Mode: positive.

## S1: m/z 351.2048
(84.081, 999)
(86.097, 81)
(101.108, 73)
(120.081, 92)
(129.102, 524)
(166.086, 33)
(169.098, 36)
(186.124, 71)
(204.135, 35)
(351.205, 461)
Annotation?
Likely Lys-Gly-Phe, NCCCCC(N)C(=O)NCC(=O)NC(Cc1ccccc1)C(=O)O or a close isomer (C17H26N4O4, [M+H]+). Likely class: Polypeptides. (p = 0.74). tR 1.8 min.
Ranked candidates for C17H26N4O4 [M+H]+: Lys-Gly-Phe, NCCCCC(N)C(=O)NCC(=O)NC(Cc1ccccc1)C(=O)O, p=74%; not listed, p=26%
Peak formulas, by exact mass: 84.081 C5H10N+; 86.097 C5H12N+; 101.108 C5H13N2+; 120.081 C8H10N+; 129.102 C6H13N2O+; 186.124 C8H16N3O2+; 351.205 C17H27N4O4+ precursor

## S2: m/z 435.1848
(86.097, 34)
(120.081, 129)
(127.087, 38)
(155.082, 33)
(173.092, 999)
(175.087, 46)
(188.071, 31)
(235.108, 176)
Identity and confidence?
By mass alone: 173.092 C7H13N2O3+, 120.081 C8H10N+. tR 1.9 min.

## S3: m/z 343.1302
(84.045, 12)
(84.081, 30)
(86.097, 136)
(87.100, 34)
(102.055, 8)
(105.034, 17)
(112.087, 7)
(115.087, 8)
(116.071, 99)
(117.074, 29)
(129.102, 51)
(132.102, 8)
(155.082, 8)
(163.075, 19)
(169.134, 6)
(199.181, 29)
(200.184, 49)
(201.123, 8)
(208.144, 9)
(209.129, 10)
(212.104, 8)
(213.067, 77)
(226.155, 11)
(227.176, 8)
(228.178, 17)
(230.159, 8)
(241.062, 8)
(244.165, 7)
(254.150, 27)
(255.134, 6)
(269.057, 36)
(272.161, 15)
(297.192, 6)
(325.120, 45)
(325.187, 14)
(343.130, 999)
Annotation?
Mass differences fit H2O to 325.120. By mass alone: 155.082 C7H11N2O2+, 132.102 C6H14NO2+, 129.102 C6H13N2O+, 116.071 C5H10NO2+, 115.087 C5H11N2O+, 102.055 C4H8NO2+, 86.097 C5H12N+, 84.081 C5H10N+, 84.045 C4H6NO+. Commonly read as 86.097 (leucine or isoleucine immonium), 84.081 (lysine or pipecolate immonium), though other structures fit. Candidate ion formulas, none certain: C13H24N2NaO5S+ 0.43. tR 2.0 min.

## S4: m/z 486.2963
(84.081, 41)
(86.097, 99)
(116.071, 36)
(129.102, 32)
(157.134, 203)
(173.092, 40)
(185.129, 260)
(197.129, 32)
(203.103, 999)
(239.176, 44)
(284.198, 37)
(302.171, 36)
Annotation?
Candidate ion formulas, none certain: C27H40N3O5+ 0.64. Top candidate: [M+H]+ of C27H39N3O5. Under C27H40N3O5+: main product ions: 239.176 C13H23N2O2+, 203.103 C8H15N2O4+, 185.129 C9H17N2O2+, 157.134 C8H17N2O+, 86.097 C5H12N+, 84.081 C5H10N+. tR 2.1 min.

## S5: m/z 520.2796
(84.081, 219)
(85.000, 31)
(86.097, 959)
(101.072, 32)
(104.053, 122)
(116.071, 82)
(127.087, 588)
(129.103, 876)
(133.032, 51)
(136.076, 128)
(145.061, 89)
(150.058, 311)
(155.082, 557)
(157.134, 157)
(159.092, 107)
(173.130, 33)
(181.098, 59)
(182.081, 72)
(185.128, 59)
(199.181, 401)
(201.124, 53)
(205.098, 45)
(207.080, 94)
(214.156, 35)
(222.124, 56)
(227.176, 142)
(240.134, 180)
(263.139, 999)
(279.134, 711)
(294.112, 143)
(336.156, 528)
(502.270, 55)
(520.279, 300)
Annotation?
By mass alone: 159.092 C10H11N2+, 157.134 C8H17N2O+, 155.082 C7H11N2O2+, 145.061 C5H9N2O3+, 136.076 C8H10NO+, 129.103 C6H13N2O+, 127.087 C6H11N2O+, 116.071 C5H10NO2+, 86.097 C5H12N+, 84.081 C5H10N+. Commonly read as 86.097 (leucine or isoleucine immonium), 84.081 (lysine or pipecolate immonium), though other structures fit. Candidate ion formulas, none certain: C30H38N3O5+ 0.09. tR 2.2 min.

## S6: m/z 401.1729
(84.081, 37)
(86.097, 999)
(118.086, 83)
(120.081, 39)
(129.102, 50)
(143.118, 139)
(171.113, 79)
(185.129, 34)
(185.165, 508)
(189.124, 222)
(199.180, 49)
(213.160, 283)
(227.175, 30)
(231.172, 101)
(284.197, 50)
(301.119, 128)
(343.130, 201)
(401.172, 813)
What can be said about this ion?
Likely metal adduct ion. (p = 0.52). tR 2.2 min.

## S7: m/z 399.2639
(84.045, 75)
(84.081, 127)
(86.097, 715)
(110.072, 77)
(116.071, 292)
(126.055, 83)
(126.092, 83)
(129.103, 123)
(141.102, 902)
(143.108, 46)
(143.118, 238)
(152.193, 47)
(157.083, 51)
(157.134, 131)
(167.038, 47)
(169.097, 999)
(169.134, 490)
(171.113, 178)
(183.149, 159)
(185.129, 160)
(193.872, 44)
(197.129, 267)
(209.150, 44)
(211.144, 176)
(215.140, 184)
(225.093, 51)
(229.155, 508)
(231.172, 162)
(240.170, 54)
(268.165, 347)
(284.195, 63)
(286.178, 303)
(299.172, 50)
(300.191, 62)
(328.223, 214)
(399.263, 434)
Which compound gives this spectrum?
By mass alone: 171.113 C8H15N2O2+, 169.134 C9H17N2O+, 169.097 C8H13N2O2+, 157.134 C8H17N2O+, 143.118 C7H15N2O+, 141.102 C7H13N2O+, 129.103 C6H13N2O+, 126.092 C7H12NO+, 126.055 C6H8NO2+, 116.071 C5H10NO2+, 110.072 C5H8N3+, 86.097 C5H12N+, 84.081 C5H10N+, 84.045 C4H6NO+. Commonly read as 86.097 (leucine or isoleucine immonium), though other structures fit. Candidate ion formulas, none certain: C24H35N2O3+ 0.12. tR 2.2 min.

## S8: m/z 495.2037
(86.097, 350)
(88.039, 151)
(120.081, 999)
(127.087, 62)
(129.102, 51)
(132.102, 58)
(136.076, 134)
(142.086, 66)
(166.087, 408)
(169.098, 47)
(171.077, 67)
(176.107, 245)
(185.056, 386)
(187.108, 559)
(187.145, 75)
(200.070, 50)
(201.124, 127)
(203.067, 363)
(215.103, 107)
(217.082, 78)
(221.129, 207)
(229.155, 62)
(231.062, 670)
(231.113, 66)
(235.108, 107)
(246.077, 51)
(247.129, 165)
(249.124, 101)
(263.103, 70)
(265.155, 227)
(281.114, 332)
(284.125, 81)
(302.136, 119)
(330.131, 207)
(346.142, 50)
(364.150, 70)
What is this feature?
By mass alone: 171.077 C7H11N2O3+, 142.086 C7H12NO2+, 136.076 C8H10NO+, 132.102 C6H14NO2+, 129.102 C6H13N2O+, 127.087 C6H11N2O+, 120.081 C8H10N+, 88.039 C3H6NO2+, 86.097 C5H12N+. Commonly read as 120.081 (phenylalanine immonium), 86.097 (leucine or isoleucine immonium), though other structures fit. tR 2.3 min.

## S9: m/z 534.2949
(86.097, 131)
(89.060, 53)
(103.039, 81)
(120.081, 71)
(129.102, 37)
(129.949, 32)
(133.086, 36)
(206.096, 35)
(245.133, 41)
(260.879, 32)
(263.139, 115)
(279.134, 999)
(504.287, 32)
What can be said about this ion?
C26H40N5O7+; most likely C26H39N5O7 as [M+H]+. No structure assigned. This scan alone may not settle the call. (p = 0.76). tR 2.3 min.
Peak formulas, by exact mass: 86.097 C5H12N+; 103.039 C4H7O3+; 120.081 C8H10N+; 245.133 C19H17+; 263.139 C14H19N2O3+; 279.134 C14H19N2O4+

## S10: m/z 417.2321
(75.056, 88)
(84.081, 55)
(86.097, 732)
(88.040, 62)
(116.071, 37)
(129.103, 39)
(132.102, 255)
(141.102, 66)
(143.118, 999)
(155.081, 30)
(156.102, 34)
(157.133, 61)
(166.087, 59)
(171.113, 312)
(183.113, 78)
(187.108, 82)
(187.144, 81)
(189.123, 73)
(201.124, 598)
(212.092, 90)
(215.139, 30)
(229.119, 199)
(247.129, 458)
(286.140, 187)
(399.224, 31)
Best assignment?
By mass alone: 171.113 C8H15N2O2+, 166.087 C9H12NO2+, 157.133 C8H17N2O+, 143.118 C7H15N2O+, 141.102 C7H13N2O+, 132.102 C6H14NO2+, 88.040 C3H6NO2+, 86.097 C5H12N+, 84.081 C5H10N+, 75.056 C2H7N2O+. Commonly read as 86.097 (leucine or isoleucine immonium), though other structures fit. tR 2.5 min.

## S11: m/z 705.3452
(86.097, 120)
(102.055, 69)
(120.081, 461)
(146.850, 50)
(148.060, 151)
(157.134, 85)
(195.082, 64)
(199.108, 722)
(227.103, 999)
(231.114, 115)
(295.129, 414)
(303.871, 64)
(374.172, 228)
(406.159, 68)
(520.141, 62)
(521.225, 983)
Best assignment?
By mass alone: 157.134 C8H17N2O+, 120.081 C8H10N+, 102.055 C4H8NO2+, 86.097 C5H12N+. Commonly read as 120.081 (phenylalanine immonium), though other structures fit. Candidate ion formulas, none certain: C32H53N2O15+ 0.17. tR 2.6 min.

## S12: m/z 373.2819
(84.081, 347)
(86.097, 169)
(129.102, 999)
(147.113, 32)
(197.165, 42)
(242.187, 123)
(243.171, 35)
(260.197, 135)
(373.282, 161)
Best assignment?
[M+H]+ of C18H36N4O4; a weak lead is Lys-Ile-Leu, CCC(C)C(NC(=O)C(N)CCCCN)C(=O)NC(CC(C)C)C(=O)O or something close to it. Likely class: Polypeptides. (p = 0.52). tR 2.6 min.
Peak formulas, by exact mass: 84.081 C5H10N+; 86.097 C5H12N+; 129.102 C6H13N2O+; 197.165 C11H21N2O+; 242.187 C12H24N3O2+; 260.197 C12H26N3O3+; 373.282 C18H37N4O4+ precursor

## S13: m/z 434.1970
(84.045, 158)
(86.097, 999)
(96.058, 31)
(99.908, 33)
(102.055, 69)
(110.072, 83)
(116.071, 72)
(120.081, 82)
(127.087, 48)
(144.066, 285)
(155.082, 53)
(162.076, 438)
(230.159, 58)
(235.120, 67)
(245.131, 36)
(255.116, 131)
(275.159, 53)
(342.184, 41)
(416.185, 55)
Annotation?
Ion formula probably C18H32N3O7S+. (p = 0.51). tR 2.8 min.
Peak formulas, by exact mass: 84.045 C4H6NO+; 86.097 C5H12N+; 102.055 C4H8NO2+; 110.072 C5H8N3+; 116.071 C5H10NO2+; 120.081 C8H10N+; 127.087 C6H11N2O+; 144.066 C6H10NO3+; 155.082 C7H11N2O2+; 162.076 C6H12NO4+; 255.116 C12H19N2O2S+; 275.159 C16H23N2S+; 342.184 C16H28N3O3S+ (C2H4O4 lost); 416.185 C18H30N3O6S+ (H2O lost)

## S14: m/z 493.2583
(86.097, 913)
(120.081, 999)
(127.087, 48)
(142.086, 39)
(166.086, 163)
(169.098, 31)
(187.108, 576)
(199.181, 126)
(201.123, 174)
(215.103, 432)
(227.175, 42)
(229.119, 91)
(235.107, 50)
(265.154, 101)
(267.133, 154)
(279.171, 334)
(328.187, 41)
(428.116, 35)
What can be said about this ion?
By mass alone: 120.081 C8H10N+, 86.097 C5H12N+. Commonly read as 120.081 (phenylalanine immonium), 86.097 (leucine or isoleucine immonium), though other structures fit. Candidate ion formulas, none certain: C22H41N2O8S+ 0.12. tR 2.9 min.

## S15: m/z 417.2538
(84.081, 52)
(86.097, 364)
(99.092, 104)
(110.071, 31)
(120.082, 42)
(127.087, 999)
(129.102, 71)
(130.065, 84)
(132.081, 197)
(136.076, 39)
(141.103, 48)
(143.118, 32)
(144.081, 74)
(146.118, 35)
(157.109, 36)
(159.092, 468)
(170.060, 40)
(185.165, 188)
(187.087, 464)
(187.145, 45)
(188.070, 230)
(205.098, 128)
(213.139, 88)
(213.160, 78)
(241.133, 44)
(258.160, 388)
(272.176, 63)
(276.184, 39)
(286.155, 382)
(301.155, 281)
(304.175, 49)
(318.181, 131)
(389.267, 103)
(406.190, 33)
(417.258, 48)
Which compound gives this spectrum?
By mass alone: 159.092 C10H11N2+, 144.081 C10H10N+, 132.081 C9H10N+, 130.065 C9H8N+, 129.102 C6H13N2O+, 127.087 C6H11N2O+, 99.092 C5H11N2+, 86.097 C5H12N+, 84.081 C5H10N+. Commonly read as 159.092 (tryptophan immonium), 86.097 (leucine or isoleucine immonium), though other structures fit. Candidate ion formulas, none certain: C27H33N2O2+ 0.18. tR 2.9 min.

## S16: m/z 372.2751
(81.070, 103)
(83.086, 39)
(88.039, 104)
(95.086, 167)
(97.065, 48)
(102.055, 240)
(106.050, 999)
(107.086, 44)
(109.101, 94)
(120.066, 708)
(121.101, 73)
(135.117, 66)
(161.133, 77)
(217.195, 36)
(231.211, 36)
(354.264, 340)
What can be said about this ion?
C20H38NO5+; most likely C20H37NO5 as [M+H]+. No structure assigned. Likely class: Carboxylic acids and derivatives. This scan alone may not settle the call. (p = 0.91). tR 4.4 min.
Peak formulas, by exact mass: 81.070 C6H9+; 88.039 C3H6NO2+; 95.086 C7H11+; 97.065 C6H9O+; 102.055 C4H8NO2+; 106.050 C3H8NO3+; 107.086 C8H11+; 109.101 C8H13+; 120.066 C4H10NO3+; 121.101 C9H13+; 135.117 C10H15+; 161.133 C12H17+; 354.264 C20H36NO4+ (H2O lost)

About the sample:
Sample origin: Bacillus subtilis
MS platform: Q Exactive
Preparation in this study: Cells grown in LB, quenched in cold methanol, sonicated, dried, resuspended in 50% methanol with 1% formic acid. Q Exactive, C18 Kinetex column, water/acetonitrile with formic acid gradient, positive mode data-dependent MS/MS.
Dataset: Bacillus-Fungus interaction IV
